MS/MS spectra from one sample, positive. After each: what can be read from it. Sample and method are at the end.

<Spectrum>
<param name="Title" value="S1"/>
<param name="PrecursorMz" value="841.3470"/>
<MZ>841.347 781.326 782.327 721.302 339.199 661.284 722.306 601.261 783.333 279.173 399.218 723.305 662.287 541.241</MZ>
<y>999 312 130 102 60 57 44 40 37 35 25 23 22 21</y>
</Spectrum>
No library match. No formula scored well. Neutral losses: C2H4O2 to 781.326, C6H12O6 to 661.284. Elutes at 5.7 min.

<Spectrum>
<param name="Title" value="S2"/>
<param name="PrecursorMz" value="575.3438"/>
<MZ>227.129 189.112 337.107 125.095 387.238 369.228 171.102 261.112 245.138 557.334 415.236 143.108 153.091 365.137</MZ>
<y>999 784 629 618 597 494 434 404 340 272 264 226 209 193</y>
<annotation>"C12H19O4+" "C9H17O4+" "" "C8H13O+" "C20H35O7+ (loss of C9H16O4)" "C20H33O6+" "C9H15O3+" "C15H17O4+" "C12H21O5+" "C29H49O10+ (loss of H2O)" "C21H35O8+ (loss of C8H16O3)" "C8H15O2+" "C9H13O2+" ""</annotation>
</Spectrum>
Tentative composition C29H51O11+. Elutes at 5.7 min.

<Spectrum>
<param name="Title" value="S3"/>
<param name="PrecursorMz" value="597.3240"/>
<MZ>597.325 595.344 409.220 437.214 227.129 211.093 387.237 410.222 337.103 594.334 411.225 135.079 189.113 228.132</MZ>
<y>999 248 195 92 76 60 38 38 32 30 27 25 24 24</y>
<annotation>"C29H50NaO11+ (precursor)" "" "" "C21H34NaO8+ (loss of C8H16O3)" "C12H19O4+" "C9H16NaO4+" "" "" "" "" "" "C7H12NaO+" "C9H17O4+" ""</annotation>
</Spectrum>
Composition C29H50NaO11+; not identified further. Class: Glycerolipids. Elutes at 5.7 min.

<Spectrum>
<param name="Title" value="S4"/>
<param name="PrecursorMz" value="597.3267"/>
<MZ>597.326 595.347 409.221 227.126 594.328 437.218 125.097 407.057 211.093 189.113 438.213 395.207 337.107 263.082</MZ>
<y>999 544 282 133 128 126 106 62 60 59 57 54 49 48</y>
<annotation>"C29H50NaO11+ (precursor)" "" "" "" "" "C21H34NaO8+ (loss of C8H16O3)" "C8H13O+" "" "C9H16NaO4+" "C9H17O4+" "" "" "C11H22NaO10+" ""</annotation>
</Spectrum>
Composition C29H50NaO11+; not identified further. Class: Glycerolipids. A better scan would help confirm this. Elutes at 5.7 min.

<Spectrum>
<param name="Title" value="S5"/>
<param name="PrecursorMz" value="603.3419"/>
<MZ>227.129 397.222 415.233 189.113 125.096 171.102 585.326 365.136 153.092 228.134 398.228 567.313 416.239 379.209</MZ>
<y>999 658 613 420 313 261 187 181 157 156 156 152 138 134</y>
<annotation>"C12H19O4+" "C21H33O7+" "C21H35O8+ (loss of C9H16O4)" "C9H17O4+" "C8H13O+" "C9H15O3+" "C30H49O11+ (loss of H2O)" "" "C9H13O2+" "" "" "C30H47O10+ (loss of 2 H2O)" "" "C21H31O6+"</annotation>
</Spectrum>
Tentative composition C30H51O12+. Elutes at 5.8 min.

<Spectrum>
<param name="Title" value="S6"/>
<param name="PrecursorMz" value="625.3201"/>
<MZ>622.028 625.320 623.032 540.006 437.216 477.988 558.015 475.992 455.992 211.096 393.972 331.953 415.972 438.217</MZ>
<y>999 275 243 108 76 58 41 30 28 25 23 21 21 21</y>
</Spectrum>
Tentative composition C30H50NaO12+. A better scan would help confirm this. Some main peaks are unassigned, so the spectrum may be mixed. Elutes at 5.8 min.

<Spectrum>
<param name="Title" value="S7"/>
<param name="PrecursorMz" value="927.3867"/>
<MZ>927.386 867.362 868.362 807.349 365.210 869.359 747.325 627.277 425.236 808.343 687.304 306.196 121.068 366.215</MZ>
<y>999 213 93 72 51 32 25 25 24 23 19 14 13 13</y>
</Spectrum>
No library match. No formula scored well. Neutral losses: C2H4O2 to 867.362, C6H12O6 to 747.325. Elutes at 5.9 min.

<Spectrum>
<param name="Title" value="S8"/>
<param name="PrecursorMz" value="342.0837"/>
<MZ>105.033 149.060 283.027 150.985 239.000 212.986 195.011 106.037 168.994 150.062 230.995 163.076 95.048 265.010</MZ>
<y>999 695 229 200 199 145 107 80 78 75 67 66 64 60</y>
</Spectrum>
Reads as calcium adduct ion (CaC17H19N2OCl+). Elutes at 6.0 min.

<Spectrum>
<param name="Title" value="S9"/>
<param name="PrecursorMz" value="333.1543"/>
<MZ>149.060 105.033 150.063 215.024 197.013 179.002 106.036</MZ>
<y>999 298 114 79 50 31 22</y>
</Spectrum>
Tentatively Diethylene glycol dibenzoate, O=C(OCCOCCOC(=O)c1ccccc1)c1ccccc1 (C18H18O5, [M+NH4]+). The selected precursor is its M+1 isotope peak. Elutes at 6.0 min.

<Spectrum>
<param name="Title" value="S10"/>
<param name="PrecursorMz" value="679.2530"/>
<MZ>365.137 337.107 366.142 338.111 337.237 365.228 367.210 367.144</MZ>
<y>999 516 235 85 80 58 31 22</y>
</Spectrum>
Likely formula C19H20O5 ([2M+Na]+, ion C38H40NaO10+). This ion alone may not settle the call. Elutes at 6.2 min.

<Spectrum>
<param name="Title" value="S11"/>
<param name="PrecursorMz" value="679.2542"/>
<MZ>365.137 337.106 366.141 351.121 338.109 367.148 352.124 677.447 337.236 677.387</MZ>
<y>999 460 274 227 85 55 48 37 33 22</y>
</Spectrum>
Tentatively 2-(2-benzoyloxyethoxy)ethyl 4-methylbenzoate, Cc1ccc(C(=O)OCCOCCOC(=O)c2ccccc2)cc1 (C19H20O5, [2M+Na]+). This ion alone may not settle the call. Elutes at 6.3 min.

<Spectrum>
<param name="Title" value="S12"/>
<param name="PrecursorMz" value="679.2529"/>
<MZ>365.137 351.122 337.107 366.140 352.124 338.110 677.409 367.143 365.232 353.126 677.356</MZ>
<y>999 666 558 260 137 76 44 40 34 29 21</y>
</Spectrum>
Tentatively 2-(2-benzoyloxyethoxy)ethyl 4-methylbenzoate, Cc1ccc(C(=O)OCCOCCOC(=O)c2ccccc2)cc1 (C19H20O5, [2M+Na]+). Class: Benzene and substituted derivatives. This ion alone may not settle the call. Elutes at 6.3 min.

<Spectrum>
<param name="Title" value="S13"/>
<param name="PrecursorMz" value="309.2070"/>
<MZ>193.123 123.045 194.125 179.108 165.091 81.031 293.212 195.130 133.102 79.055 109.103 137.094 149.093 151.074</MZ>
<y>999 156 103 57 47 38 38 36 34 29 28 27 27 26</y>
<annotation>"C12H17O2+ (loss of C6H12O2)" "C7H7O2+ (loss of C11H22O2)" "" "C11H15O2+ (loss of C7H14O2)" "C10H13O2+ (loss of C8H16O2)" "" "" "" "" "" "" "" "" ""</annotation>
</Spectrum>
Likely formula C18H28O4 ([M+H]+, ion C18H29O4+). Elutes at 6.4 min.

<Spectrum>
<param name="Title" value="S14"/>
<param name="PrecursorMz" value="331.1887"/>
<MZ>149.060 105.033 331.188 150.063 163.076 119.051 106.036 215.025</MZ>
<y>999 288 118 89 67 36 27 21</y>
<annotation>"C9H9O2+ (loss of C9H19NaO2)" "" "C18H28NaO4+ (precursor)" "" "C10H11O2+ (loss of C8H17NaO2)" "" "" ""</annotation>
</Spectrum>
Tentatively 2-(2-heptoxyethoxy)ethyl benzoate, CCCCCCCOCCOCCOC(=O)c1ccccc1 (C18H28O4, [M+Na]+). Elutes at 6.4 min.
Candidates for C18H28O4 [M+Na]+, with the chance of each: 2-(2-heptoxyethoxy)ethyl benzoate, CCCCCCCOCCOCCOC(=O)c1ccccc1, p=0.58; none of these, p=0.42

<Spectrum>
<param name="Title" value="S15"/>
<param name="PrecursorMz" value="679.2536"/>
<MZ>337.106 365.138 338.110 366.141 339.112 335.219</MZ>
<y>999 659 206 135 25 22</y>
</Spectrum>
Likely formula C19H20O5 ([2M+Na]+, ion C38H40NaO10+). This ion alone may not settle the call. Elutes at 6.6 min.

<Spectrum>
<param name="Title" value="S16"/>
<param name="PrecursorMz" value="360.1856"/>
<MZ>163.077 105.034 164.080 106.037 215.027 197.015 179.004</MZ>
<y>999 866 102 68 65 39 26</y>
<annotation>"C10H11O2+ (loss of C10H15NO3)" "C7H5O+" "" "" "" "" ""</annotation>
</Spectrum>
Tentatively Di(propylene glycol) dibenzoate, CC(COCC(C)OC(=O)c1ccccc1)OC(=O)c1ccccc1 (C20H22O5, [M+NH4]+). Class: Benzene and substituted derivatives. Elutes at 6.8 min.
Candidates for C20H22O5 [M+NH4]+, with the chance of each: Di(propylene glycol) dibenzoate, CC(COCC(C)OC(=O)c1ccccc1)OC(=O)c1ccccc1, p=0.63; 2-(2-benzoyloxypropoxy)propyl benzoate, CC(COC(=O)c1ccccc1)OCC(C)OC(=O)c1ccccc1, p=0.14; 2-(1-benzoyloxypropan-2-yloxy)propyl benzoate, CC(COC(=O)c1ccccc1)OC(C)COC(=O)c1ccccc1, p=0.06; 3-(3-benzoyloxypropoxy)propyl benzoate, O=C(OCCCOCCCOC(=O)c1ccccc1)c1ccccc1, p=0.04; none of these, p=0.13

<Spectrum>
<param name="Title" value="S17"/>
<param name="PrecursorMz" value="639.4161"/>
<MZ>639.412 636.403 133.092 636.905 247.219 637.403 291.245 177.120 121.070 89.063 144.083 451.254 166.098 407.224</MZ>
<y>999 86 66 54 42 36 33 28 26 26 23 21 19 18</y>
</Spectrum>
Tentative composition C33H60NaO10+. A better scan would help confirm this. Elutes at 6.9 min.

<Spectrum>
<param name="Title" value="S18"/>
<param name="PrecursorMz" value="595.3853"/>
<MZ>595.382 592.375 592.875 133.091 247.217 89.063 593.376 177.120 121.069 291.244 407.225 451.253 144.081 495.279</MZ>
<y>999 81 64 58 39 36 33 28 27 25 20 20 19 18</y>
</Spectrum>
Tentative composition C31H56NaO9+. A better scan would help confirm this. Elutes at 7.0 min.

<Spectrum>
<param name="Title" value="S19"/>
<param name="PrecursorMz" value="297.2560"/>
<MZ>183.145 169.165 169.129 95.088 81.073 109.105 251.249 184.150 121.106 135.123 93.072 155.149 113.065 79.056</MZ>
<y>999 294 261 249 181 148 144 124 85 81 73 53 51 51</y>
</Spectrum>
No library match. No formula scored well. Neutral losses: CH2O2 to 251.249. Small ions: 79.056 C6H7+. Elutes at 7.0 min.

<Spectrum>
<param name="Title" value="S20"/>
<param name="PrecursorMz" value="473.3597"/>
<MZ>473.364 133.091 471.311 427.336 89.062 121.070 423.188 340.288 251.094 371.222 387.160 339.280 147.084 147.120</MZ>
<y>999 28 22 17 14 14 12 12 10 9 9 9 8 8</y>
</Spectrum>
Tentative composition C30H49O4+. A better scan would help confirm this. Elutes at 7.1 min.

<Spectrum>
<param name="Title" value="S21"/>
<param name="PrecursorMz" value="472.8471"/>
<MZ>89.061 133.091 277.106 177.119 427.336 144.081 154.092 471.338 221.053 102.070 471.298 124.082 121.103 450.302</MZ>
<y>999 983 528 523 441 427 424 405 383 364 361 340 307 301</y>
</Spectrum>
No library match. No formula scored well. Small ions: 89.061 C4H9O2+. Elutes at 7.2 min.

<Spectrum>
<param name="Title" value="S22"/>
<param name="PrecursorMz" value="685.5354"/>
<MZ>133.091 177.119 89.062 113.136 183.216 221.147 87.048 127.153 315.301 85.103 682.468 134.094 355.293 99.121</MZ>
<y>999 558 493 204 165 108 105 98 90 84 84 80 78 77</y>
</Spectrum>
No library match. No formula scored well. Small ions: 85.103 C6H13+. Elutes at 7.4 min.

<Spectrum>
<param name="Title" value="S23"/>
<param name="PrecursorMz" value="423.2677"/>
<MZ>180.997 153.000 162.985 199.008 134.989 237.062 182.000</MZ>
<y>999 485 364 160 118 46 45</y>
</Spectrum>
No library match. Tentative formulas, best first: C23H39N2O3S+, score 0.20. Elutes at 7.4 min.

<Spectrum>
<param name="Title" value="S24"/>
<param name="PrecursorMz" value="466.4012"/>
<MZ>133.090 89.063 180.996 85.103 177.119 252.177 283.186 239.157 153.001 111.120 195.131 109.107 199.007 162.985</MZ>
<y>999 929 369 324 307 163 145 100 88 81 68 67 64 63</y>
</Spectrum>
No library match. No formula scored well. Elutes at 7.5 min.

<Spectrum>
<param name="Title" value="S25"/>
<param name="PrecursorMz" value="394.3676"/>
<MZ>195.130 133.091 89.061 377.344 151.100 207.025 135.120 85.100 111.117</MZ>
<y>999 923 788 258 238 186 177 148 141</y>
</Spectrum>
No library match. No formula scored well. Neutral losses: NH3 to 377.344. Small ions: 111.117 C8H15+, 89.061 C4H9O2+, 85.100 C6H13+. Elutes at 7.5 min.

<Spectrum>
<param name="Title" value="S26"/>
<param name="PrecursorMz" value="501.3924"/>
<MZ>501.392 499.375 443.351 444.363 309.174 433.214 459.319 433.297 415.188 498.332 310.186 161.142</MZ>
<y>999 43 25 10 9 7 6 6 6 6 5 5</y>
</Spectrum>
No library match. Tentative formulas, best first: C32H53O4+, score 0.18. Elutes at 7.6 min.

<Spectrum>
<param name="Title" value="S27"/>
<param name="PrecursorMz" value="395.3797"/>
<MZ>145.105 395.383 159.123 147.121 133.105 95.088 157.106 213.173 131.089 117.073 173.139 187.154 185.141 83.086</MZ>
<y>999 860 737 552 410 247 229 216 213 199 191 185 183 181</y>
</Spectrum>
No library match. No formula scored well. Small ions: 83.086 C6H11+. Elutes at 7.8 min.

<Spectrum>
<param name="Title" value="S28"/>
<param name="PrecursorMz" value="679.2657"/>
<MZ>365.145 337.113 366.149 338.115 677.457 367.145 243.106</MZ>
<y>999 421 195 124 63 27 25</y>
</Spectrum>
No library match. Tentative formulas, best first: C33H43O15+, score 0.12. Elutes at 8.7 min.

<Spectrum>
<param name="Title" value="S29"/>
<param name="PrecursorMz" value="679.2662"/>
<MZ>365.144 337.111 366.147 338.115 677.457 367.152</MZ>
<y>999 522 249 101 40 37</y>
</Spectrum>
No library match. Tentative formulas, best first: C33H43O15+, score 0.09. Elutes at 8.7 min.

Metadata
Species: Homo sapiens
Instrument: maXis
Preparation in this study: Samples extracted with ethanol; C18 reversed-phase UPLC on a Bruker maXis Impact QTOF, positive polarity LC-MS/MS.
Method: C18 RP-UPLC maXis Impact positive mode
Clinical group: healthy late preterm infant
Material: skin swab
